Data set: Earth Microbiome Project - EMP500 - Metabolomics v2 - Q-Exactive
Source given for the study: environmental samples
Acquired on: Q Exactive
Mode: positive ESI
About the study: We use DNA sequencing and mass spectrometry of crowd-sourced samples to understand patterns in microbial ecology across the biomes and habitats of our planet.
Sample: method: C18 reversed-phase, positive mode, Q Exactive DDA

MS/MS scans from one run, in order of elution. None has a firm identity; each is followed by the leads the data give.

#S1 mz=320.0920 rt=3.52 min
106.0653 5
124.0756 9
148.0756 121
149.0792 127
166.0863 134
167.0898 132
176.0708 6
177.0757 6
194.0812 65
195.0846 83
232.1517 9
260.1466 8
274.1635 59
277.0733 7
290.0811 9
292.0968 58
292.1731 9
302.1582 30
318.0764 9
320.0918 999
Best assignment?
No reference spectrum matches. No formula scored well. Mass differences fit CO to 292.0968. By mass alone: 124.0756 C7H10NO+.

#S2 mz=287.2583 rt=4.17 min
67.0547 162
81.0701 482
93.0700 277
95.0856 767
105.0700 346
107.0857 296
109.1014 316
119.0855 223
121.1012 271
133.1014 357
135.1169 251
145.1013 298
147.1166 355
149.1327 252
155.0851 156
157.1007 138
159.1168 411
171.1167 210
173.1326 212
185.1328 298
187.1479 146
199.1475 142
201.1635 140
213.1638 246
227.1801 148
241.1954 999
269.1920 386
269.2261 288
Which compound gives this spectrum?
Composition C17H35O3+; not identified further. Another ion of the same compound would help confirm this. Estimated probability 0.98.
Peak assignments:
  67.0547: C5H7+
  81.0701: C6H9+
  93.0700: C7H9+
  95.0856: C7H11+
  105.0700: C8H9+
  107.0857: C8H11+
  109.1014: C8H13+
  119.0855: C9H11+
  147.1166: C11H15+
  149.1327: C11H17+

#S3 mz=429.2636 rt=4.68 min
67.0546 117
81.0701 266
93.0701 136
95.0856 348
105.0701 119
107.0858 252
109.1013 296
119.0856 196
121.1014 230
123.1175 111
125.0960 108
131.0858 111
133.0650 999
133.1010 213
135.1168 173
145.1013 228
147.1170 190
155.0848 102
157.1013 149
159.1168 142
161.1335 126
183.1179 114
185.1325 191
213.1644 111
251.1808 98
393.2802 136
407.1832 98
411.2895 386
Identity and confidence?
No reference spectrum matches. No formula scored well. By mass alone: 159.1168 C12H15+, 157.1013 C12H13+, 147.1170 C11H15+, 145.1013 C11H13+, 131.0858 C10H11+, 125.0960 C8H13O+, 119.0856 C9H11+, 109.1013 C8H13+, 107.0858 C8H11+, 105.0701 C8H9+, 95.0856 C7H11+, 93.0701 C7H9+, 81.0701 C6H9+, 67.0546 C5H7+.

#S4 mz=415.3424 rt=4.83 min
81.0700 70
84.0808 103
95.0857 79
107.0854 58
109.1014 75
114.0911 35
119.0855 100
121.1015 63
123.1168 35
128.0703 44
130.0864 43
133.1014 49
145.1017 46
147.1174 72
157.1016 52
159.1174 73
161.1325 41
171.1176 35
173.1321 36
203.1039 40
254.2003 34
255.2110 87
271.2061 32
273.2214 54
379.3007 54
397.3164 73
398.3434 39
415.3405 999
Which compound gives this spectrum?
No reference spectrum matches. No formula scored well. By mass alone: 173.1321 C13H17+, 161.1325 C12H17+, 157.1016 C12H13+, 145.1017 C11H13+, 130.0864 C6H12NO2+, 128.0703 C6H10NO2+, 123.1168 C9H15+, 119.0855 C9H11+, 114.0911 C6H12NO+, 109.1014 C8H13+, 107.0854 C8H11+, 95.0857 C7H11+, 84.0808 C5H10N+, 81.0700 C6H9+.

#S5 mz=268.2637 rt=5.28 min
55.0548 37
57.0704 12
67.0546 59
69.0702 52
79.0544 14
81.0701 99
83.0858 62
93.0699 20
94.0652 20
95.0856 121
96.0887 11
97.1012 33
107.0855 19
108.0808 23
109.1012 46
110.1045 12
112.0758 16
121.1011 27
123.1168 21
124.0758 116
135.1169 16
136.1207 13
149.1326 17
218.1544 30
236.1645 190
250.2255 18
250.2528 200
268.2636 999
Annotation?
Tentative composition C17H34NO+. Estimated probability 0.90.
Peak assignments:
  55.0548: C4H7+
  57.0704: C4H9+
  67.0546: C5H7+
  69.0702: C5H9+
  79.0544: C6H7+
  81.0701: C6H9+
  83.0858: C6H11+
  93.0699: C7H9+
  94.0652: C6H8N+
  95.0856: C7H11+
  97.1012: C7H13+
  107.0855: C8H11+
  108.0808: C7H10N+
  109.1012: C8H13+
  112.0758: C6H10NO+
  123.1168: C9H15+
  250.2528: C17H32N+ (H2O lost)
  268.2636: C17H34NO+ precursor

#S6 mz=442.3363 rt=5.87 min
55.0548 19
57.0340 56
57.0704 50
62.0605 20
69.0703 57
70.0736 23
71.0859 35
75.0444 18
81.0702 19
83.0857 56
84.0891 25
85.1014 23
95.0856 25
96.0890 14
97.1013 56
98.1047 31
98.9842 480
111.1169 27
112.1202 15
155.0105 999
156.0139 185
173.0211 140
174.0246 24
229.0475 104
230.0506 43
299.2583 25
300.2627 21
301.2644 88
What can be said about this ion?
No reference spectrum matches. No formula scored well. By mass alone: 97.1013 C7H13+, 83.0857 C6H11+, 69.0703 C5H9+, 57.0340 C3H5O+.

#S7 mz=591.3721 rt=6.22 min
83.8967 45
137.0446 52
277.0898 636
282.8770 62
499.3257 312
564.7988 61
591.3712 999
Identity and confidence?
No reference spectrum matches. Formula candidates: C34H55O6S+ (69% of fragment height). Top candidate: [M+H]+ of C34H54O6S. Under C34H55O6S+: assigned ions: 499.3257 C31H47O3S+, 277.0898 C15H17O3S+, 137.0446 C4H9O5+.

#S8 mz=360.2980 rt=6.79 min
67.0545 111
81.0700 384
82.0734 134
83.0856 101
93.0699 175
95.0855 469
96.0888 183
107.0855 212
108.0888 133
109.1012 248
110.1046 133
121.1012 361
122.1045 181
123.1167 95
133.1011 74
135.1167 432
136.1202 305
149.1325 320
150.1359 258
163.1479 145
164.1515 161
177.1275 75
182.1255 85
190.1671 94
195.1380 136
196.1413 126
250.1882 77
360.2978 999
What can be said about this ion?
Tentatively the lipid FA 22:4;O ethyl ester (C24H40O3, [M+H-H2O]+). What was isolated is the M+1 isotope of that ion. Estimated probability 0.52.

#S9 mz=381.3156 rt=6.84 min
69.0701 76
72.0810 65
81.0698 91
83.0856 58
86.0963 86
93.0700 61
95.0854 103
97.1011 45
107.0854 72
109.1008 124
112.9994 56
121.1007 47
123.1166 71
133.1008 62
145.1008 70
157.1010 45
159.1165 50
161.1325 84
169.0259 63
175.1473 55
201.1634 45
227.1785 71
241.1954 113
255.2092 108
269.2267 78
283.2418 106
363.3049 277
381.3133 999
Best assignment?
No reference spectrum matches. No formula scored well. Mass differences fit H2O to 363.3049. By mass alone: 161.1325 C12H17+, 159.1165 C12H15+, 157.1010 C12H13+, 145.1008 C11H13+, 123.1166 C9H15+, 109.1008 C8H13+, 107.0854 C8H11+, 97.1011 C7H13+, 95.0854 C7H11+, 93.0700 C7H9+, 86.0963 C5H12N+, 83.0856 C6H11+, 81.0698 C6H9+, 72.0810 C4H10N+, 69.0701 C5H9+.

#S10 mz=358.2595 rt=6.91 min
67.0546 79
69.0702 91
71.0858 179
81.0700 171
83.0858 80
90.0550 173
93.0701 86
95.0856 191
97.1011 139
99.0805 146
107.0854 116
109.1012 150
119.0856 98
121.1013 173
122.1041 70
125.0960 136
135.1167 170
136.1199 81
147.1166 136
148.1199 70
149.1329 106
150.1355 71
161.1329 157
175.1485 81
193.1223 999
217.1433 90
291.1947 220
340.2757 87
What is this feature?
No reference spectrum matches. Formula candidates: C19H36NO5+ (91% of fragment height). Under C19H36NO5+: assigned ions: 291.1947 C18H27O3+, 217.1433 C11H21O4+, 193.1223 C12H17O2+, 175.1485 C13H19+, 161.1329 C12H17+, 149.1329 C11H17+, 147.1166 C11H15+, 125.0960 C8H13O+, 119.0856 C9H11+, 109.1012 C8H13+, 107.0854 C8H11+, 99.0805 C6H11O+, 97.1011 C7H13+, 95.0856 C7H11+, 93.0701 C7H9+, 90.0550 C3H8NO2+, 83.0858 C6H11+, 81.0700 C6H9+, 71.0858 C5H11+, 69.0702 C5H9+, 67.0546 C5H7+.

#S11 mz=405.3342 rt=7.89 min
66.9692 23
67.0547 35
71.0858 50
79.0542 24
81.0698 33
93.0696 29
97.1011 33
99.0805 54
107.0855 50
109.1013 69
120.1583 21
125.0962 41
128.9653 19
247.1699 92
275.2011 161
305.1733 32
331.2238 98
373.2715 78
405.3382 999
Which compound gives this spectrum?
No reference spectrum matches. No formula scored well. By mass alone: 125.0962 C8H13O+, 109.1013 C8H13+, 107.0855 C8H11+, 99.0805 C6H11O+, 97.1011 C7H13+, 93.0696 C7H9+, 81.0698 C6H9+, 79.0542 C6H7+, 71.0858 C5H11+, 67.0547 C5H7+.
